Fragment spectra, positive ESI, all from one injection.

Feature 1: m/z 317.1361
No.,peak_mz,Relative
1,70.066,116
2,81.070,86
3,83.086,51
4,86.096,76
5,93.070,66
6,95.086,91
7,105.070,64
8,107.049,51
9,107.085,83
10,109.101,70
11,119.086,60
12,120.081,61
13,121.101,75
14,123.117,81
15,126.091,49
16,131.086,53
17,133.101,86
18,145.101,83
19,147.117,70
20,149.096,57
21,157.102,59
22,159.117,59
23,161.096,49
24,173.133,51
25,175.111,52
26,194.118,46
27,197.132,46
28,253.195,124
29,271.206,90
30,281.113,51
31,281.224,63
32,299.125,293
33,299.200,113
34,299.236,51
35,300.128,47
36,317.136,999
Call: Losses from the precursor: H2O to 299.125. By mass alone: 173.133 C13H17+, 159.117 C12H15+, 157.102 C12H13+, 147.117 C11H15+, 145.101 C11H13+, 133.101 C10H13+, 131.086 C10H11+, 123.117 C9H15+, 121.101 C9H13+, 120.081 C8H10N+, 119.086 C9H11+, 109.101 C8H13+, 107.085 C8H11+, 105.070 C8H9+, 95.086 C7H11+, 93.070 C7H9+, 86.096 C5H12N+, 83.086 C6H11+, 81.070 C6H9+, 70.066 C4H8N+. Commonly read as 120.081 (phenylalanine immonium), 86.096 (leucine or isoleucine immonium), 70.066 (proline immonium), though other structures fit. Observed at 2.8 min.

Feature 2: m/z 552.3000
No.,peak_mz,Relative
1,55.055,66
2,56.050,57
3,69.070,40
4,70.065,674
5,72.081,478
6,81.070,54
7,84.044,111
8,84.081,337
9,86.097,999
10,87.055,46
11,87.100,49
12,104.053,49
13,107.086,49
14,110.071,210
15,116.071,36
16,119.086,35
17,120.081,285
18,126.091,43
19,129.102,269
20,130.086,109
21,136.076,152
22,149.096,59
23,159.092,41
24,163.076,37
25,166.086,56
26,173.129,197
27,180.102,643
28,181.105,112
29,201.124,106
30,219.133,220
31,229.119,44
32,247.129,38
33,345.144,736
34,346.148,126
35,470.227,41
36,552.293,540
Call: By mass alone: 120.081 C8H10N+, 86.097 C5H12N+, 84.081 C5H10N+, 84.044 C4H6NO+, 81.070 C6H9+, 72.081 C4H10N+, 70.065 C4H8N+, 56.050 C3H6N+, 55.055 C4H7+. Commonly read as 120.081 (phenylalanine immonium), 86.097 (leucine or isoleucine immonium), 84.081 (lysine or pipecolate immonium), though other structures fit. Observed at 2.8 min.

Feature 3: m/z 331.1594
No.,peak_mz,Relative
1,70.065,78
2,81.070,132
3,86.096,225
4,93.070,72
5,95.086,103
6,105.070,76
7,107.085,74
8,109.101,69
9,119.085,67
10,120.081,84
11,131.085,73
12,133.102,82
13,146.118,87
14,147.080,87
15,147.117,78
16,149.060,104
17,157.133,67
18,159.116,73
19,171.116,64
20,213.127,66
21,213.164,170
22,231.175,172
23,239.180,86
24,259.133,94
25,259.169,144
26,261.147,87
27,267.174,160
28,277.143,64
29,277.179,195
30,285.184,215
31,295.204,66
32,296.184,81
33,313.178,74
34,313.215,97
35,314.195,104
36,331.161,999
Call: By mass alone: 147.117 C11H15+, 133.102 C10H13+, 131.085 C10H11+, 120.081 C8H10N+, 119.085 C9H11+, 109.101 C8H13+, 107.085 C8H11+, 105.070 C8H9+, 95.086 C7H11+, 93.070 C7H9+, 86.096 C5H12N+, 81.070 C6H9+, 70.065 C4H8N+. Commonly read as 120.081 (phenylalanine immonium), 86.096 (leucine or isoleucine immonium), 70.065 (proline immonium), though other structures fit. Observed at 2.8 min.

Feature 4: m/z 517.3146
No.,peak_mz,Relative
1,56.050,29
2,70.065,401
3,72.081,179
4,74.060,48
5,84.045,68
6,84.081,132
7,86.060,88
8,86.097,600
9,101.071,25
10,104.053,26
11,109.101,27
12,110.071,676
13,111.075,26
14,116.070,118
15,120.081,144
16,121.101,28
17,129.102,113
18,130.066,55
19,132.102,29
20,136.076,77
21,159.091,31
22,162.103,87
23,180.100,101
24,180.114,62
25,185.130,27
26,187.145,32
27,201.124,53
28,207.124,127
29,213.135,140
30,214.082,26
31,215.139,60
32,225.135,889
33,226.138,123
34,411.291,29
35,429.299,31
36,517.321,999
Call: By mass alone: 130.066 C9H8N+, 120.081 C8H10N+, 116.070 C5H10NO2+, 86.097 C5H12N+, 86.060 C4H8NO+, 84.081 C5H10N+, 84.045 C4H6NO+, 74.060 C3H8NO+, 72.081 C4H10N+, 70.065 C4H8N+. Commonly read as 120.081 (phenylalanine immonium), 86.097 (leucine or isoleucine immonium), 70.065 (proline immonium), though other structures fit. Observed at 2.8 min.

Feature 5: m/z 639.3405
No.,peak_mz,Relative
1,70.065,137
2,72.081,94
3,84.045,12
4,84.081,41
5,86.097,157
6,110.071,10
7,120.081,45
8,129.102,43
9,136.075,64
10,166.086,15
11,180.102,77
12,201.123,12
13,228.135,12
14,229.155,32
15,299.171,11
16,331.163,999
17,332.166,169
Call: By mass alone: 86.097 C5H12N+, 72.081 C4H10N+, 70.065 C4H8N+. Commonly read as 86.097 (leucine or isoleucine immonium), though other structures fit. Observed at 2.8 min.

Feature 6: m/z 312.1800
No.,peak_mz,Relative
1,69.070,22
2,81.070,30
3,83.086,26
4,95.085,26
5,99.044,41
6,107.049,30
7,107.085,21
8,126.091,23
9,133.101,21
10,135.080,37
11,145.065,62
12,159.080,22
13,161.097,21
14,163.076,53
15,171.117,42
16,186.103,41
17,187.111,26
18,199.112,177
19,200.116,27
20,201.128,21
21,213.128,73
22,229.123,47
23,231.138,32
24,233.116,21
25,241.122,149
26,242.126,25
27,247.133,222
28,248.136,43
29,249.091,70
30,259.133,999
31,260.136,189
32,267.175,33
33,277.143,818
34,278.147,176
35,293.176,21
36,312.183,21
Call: Ion formula probably C16H26NO5+. Observed at 2.8 min.
Peaks: m/z 99.044 C5H7O2+; m/z 145.065 C10H9O+ loss of C6H17NO4; m/z 163.076 C10H11O2+ loss of C6H15NO3; m/z 171.117 C13H15+ loss of C3H11NO5; m/z 199.112 C14H15O+ loss of C2H11NO4; m/z 213.128 C15H17O+ loss of CH9NO4; m/z 229.123 C15H17O2+ loss of CH9NO3; m/z 241.122 C16H17O2+ loss of H9NO3; m/z 247.133 C15H19O3+ loss of CH7NO2; m/z 259.133 C16H19O3+ loss of 2 H2O + NH3; m/z 277.143 C16H21O4+ loss of H2O + NH3; m/z 312.183 C16H26NO5+ precursor

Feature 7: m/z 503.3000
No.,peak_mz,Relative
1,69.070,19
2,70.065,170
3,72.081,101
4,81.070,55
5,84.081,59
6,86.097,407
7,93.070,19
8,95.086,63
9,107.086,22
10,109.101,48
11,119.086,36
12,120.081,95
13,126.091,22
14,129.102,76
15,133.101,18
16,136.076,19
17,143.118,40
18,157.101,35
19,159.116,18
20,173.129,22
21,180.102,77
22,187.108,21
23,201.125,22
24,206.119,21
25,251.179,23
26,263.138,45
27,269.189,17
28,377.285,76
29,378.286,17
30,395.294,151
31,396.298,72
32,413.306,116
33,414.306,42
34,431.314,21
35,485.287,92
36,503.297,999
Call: By mass alone: 120.081 C8H10N+, 119.086 C9H11+, 109.101 C8H13+, 107.086 C8H11+, 95.086 C7H11+, 86.097 C5H12N+, 84.081 C5H10N+, 81.070 C6H9+, 72.081 C4H10N+, 70.065 C4H8N+. Commonly read as 120.081 (phenylalanine immonium), 86.097 (leucine or isoleucine immonium), 70.065 (proline immonium), though other structures fit. Observed at 2.8 min.

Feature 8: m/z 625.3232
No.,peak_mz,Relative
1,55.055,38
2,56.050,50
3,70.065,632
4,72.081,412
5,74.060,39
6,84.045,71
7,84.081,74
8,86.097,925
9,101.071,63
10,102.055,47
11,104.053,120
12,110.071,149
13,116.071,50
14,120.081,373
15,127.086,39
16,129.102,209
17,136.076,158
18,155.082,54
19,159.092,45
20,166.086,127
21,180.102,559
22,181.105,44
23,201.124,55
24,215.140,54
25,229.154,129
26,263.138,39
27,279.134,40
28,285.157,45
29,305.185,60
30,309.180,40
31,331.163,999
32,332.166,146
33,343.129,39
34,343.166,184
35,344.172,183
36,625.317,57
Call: Ion formula probably C33H45N4O8+. A better scan would help confirm this. Observed at 2.8 min.
Peaks: m/z 56.050 C3H6N+; m/z 70.065 C4H8N+; m/z 72.081 C4H10N+; m/z 84.045 C4H6NO+; m/z 84.081 C5H10N+; m/z 86.097 C5H12N+; m/z 101.071 C4H9N2O+; m/z 102.055 C4H8NO2+; m/z 110.071 C5H8N3+; m/z 116.071 C5H10NO2+; m/z 120.081 C8H10N+; m/z 129.102 C6H13N2O+; m/z 136.076 C8H10NO+; m/z 155.082 C7H11N2O2+; m/z 159.092 C10H11N2+; m/z 166.086 C9H12NO2+; m/z 180.102 C10H14NO2+; m/z 201.124 C9H17N2O3+; m/z 215.140 C10H19N2O3+; m/z 229.154 C11H21N2O3+; m/z 279.134 C14H19N2O4+; m/z 305.185 C17H25N2O3+; m/z 331.163 C13H23N4O6+; m/z 343.166 C19H23N2O4+; m/z 344.172 C16H26NO7+; m/z 625.317 C33H45N4O8+ precursor

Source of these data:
Organism: Rattus norvegicus
Mass spectrometer: Q Exactive
Preparation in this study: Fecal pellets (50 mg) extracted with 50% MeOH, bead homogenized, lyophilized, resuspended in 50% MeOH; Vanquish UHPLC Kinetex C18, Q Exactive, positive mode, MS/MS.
Material: feces
Data set: ONR RatStudy
Accession: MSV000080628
